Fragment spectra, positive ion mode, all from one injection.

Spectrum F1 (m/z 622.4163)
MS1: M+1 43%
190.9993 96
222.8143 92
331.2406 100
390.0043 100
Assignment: Ion formula probably C32H56N5O7+. This scan alone may not settle the call. Retention time: 125 s. Collision energy 50.

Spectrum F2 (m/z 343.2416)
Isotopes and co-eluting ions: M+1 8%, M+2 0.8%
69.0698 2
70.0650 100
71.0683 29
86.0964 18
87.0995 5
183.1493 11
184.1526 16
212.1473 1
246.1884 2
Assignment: Tentatively diprotin A, CCC(C)C(N)C(=O)N1CCCC1C(=O)NC(C(=O)O)C(C)CC or a related isomer (C17H31N3O4, [M+H]+). Class: Carboxylic acids and derivatives. The selected precursor is its M+1 isotope peak. Retention time: 128 s. Collision energy 50.

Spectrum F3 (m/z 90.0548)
40.6391 5
44.0494 100 C2H6N+ (CH2O2 lost)
47.5596 5
48.7682 5
57.7782 5
60.0273 4
90.0547 7 C3H8NO2+ precursor
Assignment: C3H8NO2+; most likely C3H7NO2 as [M+H]+. No structure assigned. This scan alone may not settle the call. Retention time: 127 s. Collision energy 50.
Candidates for C3H7NO2 [M+H]+, with the chance of each: Alanine, CC(N)C(=O)O, p=31%; Sarcosine, CNCC(=O)O, p=3%; beta-Alanine, NCCC(=O)O, p=3%; none of these, p=63%

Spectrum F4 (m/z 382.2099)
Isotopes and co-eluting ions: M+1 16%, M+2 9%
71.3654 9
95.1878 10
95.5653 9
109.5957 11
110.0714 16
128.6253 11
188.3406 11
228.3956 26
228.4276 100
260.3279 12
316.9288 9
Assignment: Ion formula C17H33KN3O4+; adduct and structure open. This ion alone may not settle the call. Much of the strong signal is not assigned to this ion. Retention time: 127 s. Collision energy 50.

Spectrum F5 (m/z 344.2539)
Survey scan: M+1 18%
69.0697 6 C5H9+
70.0649 2
72.0806 11 C4H10N+
86.0963 100 C5H12N+
185.1639 4 C10H21N2O+
199.1803 8 C11H23N2O+
231.1704 2
Assignment: Tentatively Leu-Ile-Val, CCC(C)C(NC(=O)C(N)CC(C)C)C(=O)NC(C(=O)O)C(C)C or a related isomer (C17H33N3O4, [M+H]+). Retention time: 127 s. Collision energy 50.
Candidates for C17H33N3O4 [M+H]+, with the chance of each: Ile-Ile-Val, CCC(C)C(N)C(=O)NC(C(=O)NC(C(=O)O)C(C)C)C(C)CC, p=8%; Leu-Ile-Val, CCC(C)C(NC(=O)C(N)CC(C)C)C(=O)NC(C(=O)O)C(C)C, p=7%; Ile-Leu-Val, CCC(C)C(N)C(=O)NC(CC(C)C)C(=O)NC(C(=O)O)C(C)C, p=6%; Leu-Leu-Val, CC(C)CC(N)C(=O)NC(CC(C)C)C(=O)NC(C(=O)O)C(C)C, p=4%; none of these, p=75%

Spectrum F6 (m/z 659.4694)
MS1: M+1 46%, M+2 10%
70.0650 9 C4H8N+
72.0807 65 C4H10N+
86.0963 100 C5H12N+
127.0859 5 C6H11N2O+
163.9377 5
171.1495 20 C9H19N2O+
185.1640 9 C10H21N2O+
199.1441 12 C10H19N2O2+
199.1808 24 C11H23N2O+
211.8456 5
224.9429 5
227.1744 7 C12H23N2O2+
462.6778 5
464.4425 5
Assignment: Ion formula probably C32H63N6O8+. Retention time: 127 s. Collision energy 50.
Candidates for C16H31N3O4 [2M+H]+, with the chance of each: Val-Leu-Val, CC(C)CC(NC(=O)C(N)C(C)C)C(=O)NC(C(=O)O)C(C)C, p=18%; Val-Val-Ile, CCC(C)C(NC(=O)C(NC(=O)C(N)C(C)C)C(C)C)C(=O)O, p=8%; Val-Ile-Val, CCC(C)C(NC(=O)C(N)C(C)C)C(=O)NC(C(=O)O)C(C)C, p=5%; Val-Val-Leu, CC(C)CC(NC(=O)C(NC(=O)C(N)C(C)C)C(C)C)C(=O)O, p=4%; none of these, p=65%

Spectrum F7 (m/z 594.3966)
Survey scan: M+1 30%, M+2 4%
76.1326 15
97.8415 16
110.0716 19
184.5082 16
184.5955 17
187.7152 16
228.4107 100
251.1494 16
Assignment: Ion formula probably C29H52N7O6+. This scan alone may not settle the call. Much of the strong signal is not assigned to this ion. Retention time: 129 s. Collision energy 50.

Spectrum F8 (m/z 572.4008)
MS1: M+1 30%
70.0650 100 C4H8N+
86.0962 35 C5H12N+
105.9286 4
121.0507 5 C5H5N4+
190.1054 5
199.1099 5
199.1810 6 C11H23N2O+
229.1550 23 C11H21N2O3+
237.2581 5 C17H33+
388.4498 5
Assignment: Ion formula probably C28H54N5O7+. This scan alone may not settle the call. Retention time: 127 s. Collision energy 50.

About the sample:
Organism: Escherichia coli
Mass spectrometer: Thermo Orbitrap Exploris 240
Strain: clinical isolate
Time: 0 h
Dose: 4x MIC
Material: culture supernatant
Data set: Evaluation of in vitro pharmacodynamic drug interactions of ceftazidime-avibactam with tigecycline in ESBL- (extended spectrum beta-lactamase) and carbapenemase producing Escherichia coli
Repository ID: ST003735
